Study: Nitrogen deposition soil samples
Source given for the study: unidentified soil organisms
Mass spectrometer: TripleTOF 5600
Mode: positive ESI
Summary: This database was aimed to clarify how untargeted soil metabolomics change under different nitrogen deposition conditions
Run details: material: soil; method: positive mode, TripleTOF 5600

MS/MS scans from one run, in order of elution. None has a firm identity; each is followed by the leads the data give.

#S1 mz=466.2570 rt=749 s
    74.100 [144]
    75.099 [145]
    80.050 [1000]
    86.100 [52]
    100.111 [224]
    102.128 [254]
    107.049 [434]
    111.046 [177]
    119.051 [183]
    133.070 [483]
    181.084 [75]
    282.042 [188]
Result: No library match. Formula: undetermined. By mass alone: 102.128 C6H16N+, 100.111 C6H14N+, 80.050 C5H6N+.

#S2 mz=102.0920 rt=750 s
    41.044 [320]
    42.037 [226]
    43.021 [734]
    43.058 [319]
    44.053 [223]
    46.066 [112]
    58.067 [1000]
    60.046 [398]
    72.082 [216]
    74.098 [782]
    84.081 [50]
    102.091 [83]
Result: The ion is C5H12NO+.

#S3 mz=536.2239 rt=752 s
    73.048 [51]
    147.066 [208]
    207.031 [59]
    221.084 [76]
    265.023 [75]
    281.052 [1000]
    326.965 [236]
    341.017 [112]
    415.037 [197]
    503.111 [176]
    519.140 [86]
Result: Likely siloxane background ion.

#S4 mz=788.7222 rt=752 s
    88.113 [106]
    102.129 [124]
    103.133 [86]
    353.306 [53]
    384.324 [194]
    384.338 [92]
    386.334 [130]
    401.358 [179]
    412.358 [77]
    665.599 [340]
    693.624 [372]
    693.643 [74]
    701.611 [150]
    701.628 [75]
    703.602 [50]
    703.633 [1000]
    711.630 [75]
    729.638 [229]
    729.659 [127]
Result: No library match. Formula: undetermined. By mass alone: 102.129 C6H16N+, 88.113 C5H14N+.

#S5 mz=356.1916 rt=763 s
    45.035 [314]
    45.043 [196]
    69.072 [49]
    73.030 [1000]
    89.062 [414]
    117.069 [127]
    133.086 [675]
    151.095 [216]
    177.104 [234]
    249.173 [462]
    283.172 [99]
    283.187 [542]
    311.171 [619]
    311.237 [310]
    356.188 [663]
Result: Tentatively O=C(O)CCOCCOCCOCCOCCOCCC(=O)O (C14H26O9, [M+NH4]+).

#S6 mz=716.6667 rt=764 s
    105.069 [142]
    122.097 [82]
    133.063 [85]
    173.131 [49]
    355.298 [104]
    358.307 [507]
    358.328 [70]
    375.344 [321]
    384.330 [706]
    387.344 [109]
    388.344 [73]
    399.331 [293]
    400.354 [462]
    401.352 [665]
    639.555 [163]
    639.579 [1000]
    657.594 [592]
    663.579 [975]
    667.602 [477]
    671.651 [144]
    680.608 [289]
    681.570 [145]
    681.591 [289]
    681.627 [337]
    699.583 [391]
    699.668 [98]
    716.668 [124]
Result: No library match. Formula: undetermined. Losses from the precursor: H2O + NH3 to 681.627, CH3NO to 671.651, C3H9N to 657.594. By mass alone: 122.097 C8H12N+.

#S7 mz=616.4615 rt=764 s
    85.101 [246] C6H13+
    89.061 [1000] C4H9O2+
    133.090 [615]
    141.163 [316] C10H21+
    177.113 [177] C8H17O4+
Result: Tentatively CCCCCCCCCCOCCOCCOCCOCCOCCOCCOCCOCCOCCOCCO or a related isomer (C30H62O11, [M+NH4]+). Class: Organooxygen compounds.
Possible structures for C30H62O11 [M+NH4]+ (probability): 60% CCCCCCCCCCOCCOCCOCCOCCOCCOCCOCCOCCOCCOCCO; 40% not listed

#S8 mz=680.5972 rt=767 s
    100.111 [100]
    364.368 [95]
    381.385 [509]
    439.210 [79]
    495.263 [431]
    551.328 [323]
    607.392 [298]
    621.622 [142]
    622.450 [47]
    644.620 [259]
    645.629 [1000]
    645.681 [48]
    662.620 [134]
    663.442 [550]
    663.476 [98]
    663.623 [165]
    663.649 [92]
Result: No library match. Formula: undetermined. Losses from the precursor: HCl to 644.620. By mass alone: 100.111 C6H14N+.

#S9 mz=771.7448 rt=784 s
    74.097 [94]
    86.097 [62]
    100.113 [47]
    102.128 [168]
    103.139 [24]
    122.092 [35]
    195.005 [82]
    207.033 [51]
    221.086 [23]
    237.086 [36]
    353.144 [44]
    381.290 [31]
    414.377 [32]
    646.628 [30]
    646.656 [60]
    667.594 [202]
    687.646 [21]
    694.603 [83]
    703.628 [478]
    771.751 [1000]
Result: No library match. Formula: undetermined. By mass alone: 102.128 C6H16N+, 100.113 C6H14N+, 86.097 C5H12N+, 74.097 C4H12N+.

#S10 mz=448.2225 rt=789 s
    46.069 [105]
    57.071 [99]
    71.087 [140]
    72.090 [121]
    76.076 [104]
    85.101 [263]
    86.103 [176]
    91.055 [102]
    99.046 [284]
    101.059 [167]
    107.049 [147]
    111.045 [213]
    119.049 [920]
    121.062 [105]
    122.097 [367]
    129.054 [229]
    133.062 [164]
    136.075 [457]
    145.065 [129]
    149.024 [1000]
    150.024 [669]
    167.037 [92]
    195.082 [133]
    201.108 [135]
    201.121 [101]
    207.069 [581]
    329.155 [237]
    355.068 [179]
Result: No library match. Formula: undetermined. By mass alone: 122.097 C8H12N+, 99.046 C5H7O2+, 91.055 C7H7+, 85.101 C6H13+, 76.076 C3H10NO+, 71.087 C5H11+, 57.071 C4H9+.

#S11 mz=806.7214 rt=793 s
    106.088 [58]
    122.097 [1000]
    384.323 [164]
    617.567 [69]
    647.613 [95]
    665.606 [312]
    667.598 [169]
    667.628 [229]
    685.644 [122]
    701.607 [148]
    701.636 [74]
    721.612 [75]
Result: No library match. Formula: undetermined. By mass alone: 122.097 C8H12N+, 106.088 C4H12NO2+.

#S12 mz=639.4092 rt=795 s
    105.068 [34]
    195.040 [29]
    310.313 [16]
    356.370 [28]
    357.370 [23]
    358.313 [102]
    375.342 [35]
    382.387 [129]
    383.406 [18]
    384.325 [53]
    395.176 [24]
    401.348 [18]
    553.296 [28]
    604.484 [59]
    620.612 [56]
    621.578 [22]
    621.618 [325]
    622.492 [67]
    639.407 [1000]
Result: Best ion formula, uncertain: C33H60NaO10+. Another ion of the same compound would help confirm this.

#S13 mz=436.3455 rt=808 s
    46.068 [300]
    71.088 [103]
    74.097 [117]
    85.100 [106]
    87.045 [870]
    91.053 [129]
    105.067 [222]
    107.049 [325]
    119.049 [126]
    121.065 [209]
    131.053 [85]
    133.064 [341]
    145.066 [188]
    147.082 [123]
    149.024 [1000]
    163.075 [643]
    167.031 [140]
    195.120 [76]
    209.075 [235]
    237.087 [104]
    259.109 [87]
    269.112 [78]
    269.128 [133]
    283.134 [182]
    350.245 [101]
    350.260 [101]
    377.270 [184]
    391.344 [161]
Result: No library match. Formula: undetermined. Losses from the precursor: C3H9N to 377.270. By mass alone: 87.045 C4H7O2+, 85.100 C6H13+, 74.097 C4H12N+.

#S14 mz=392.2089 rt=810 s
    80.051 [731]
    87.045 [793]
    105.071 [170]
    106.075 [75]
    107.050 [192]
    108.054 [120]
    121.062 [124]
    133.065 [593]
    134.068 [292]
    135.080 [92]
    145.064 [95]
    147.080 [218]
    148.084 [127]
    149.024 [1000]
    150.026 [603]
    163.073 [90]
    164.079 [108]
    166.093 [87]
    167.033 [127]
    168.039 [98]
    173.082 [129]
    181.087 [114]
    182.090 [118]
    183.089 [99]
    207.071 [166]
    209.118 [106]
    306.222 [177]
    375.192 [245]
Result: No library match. Formula: undetermined. By mass alone: 168.039 C6H6N3O3+, 87.045 C4H7O2+, 80.051 C5H6N+.

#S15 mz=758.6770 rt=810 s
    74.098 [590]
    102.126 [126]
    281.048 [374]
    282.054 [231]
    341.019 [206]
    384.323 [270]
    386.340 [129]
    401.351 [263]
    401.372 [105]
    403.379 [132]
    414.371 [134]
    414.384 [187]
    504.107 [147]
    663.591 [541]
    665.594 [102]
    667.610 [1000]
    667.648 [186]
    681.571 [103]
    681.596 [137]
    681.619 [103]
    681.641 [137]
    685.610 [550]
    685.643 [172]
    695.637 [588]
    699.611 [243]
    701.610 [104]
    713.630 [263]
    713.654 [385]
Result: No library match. Formula: undetermined. Losses from the precursor: CH3NO to 713.654, C3H9NO2 to 667.610. By mass alone: 74.098 C4H12N+.

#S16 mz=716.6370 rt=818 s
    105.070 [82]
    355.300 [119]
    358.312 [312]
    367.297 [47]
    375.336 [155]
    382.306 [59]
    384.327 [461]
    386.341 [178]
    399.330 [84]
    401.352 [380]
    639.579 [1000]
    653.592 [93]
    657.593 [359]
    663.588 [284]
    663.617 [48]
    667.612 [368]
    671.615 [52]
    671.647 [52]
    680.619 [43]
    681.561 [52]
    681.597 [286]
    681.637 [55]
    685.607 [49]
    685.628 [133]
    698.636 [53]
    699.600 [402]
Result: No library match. Formula candidates: C42H86NO7+ (score 0.39, explains 92%). Losses from the precursor: H2O + NH3 to 681.597.

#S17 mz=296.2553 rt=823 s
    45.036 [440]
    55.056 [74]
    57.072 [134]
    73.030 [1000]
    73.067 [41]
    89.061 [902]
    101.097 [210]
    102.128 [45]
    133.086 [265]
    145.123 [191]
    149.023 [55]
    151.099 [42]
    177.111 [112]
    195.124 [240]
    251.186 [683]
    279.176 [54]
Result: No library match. Formula: undetermined. By mass alone: 89.061 C4H9O2+, 73.030 C3H5O2+, 55.056 C4H7+. Commonly read as 89.061 (polyethylene glycol unit), though other structures fit.

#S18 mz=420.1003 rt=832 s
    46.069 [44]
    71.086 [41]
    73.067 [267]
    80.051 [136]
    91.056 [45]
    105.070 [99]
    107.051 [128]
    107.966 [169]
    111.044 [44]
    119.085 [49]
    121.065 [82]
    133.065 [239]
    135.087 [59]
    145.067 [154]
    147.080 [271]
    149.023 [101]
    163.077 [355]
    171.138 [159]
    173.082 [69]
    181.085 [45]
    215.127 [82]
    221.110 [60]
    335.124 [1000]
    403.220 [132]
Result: Best ion formula, uncertain: C19H16F6NO3+.

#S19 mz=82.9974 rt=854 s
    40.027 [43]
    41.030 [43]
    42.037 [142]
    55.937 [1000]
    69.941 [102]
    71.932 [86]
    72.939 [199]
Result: Likely inorganic or metal-containing ion.
